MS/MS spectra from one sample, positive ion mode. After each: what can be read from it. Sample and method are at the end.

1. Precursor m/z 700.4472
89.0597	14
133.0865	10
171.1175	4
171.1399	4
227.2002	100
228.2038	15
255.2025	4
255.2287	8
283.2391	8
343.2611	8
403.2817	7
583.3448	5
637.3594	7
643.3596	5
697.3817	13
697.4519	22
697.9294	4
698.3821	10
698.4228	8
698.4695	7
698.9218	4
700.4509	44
Small ions: 133.0865 C6H13O3+, 89.0597 C4H9O2+. No confident formula. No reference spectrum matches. Retention time: 6.8 min.

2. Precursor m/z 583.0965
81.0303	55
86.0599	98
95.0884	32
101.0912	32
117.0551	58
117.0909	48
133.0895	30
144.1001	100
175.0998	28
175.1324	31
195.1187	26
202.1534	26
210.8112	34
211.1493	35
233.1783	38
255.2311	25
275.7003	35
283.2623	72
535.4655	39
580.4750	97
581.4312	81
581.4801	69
Small ions: 117.0551 C5H9O3+, 86.0599 C4H8NO+. No confident formula. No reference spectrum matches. Retention time: 8.8 min.

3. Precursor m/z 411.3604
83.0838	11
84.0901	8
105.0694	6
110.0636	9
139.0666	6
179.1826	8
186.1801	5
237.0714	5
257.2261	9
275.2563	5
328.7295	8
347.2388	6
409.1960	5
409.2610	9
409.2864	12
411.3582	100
Ion formula probably C29H47O+. This scan alone may not settle the call. Retention time: 9.8 min.

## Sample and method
Species: Homo sapiens
Instrument: maXis
Study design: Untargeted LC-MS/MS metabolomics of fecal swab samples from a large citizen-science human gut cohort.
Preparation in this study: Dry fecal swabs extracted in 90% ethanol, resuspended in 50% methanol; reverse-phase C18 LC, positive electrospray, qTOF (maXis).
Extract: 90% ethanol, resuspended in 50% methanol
Material: feces
Data set: AmericanGut3K dataset
Keywords: Fecal
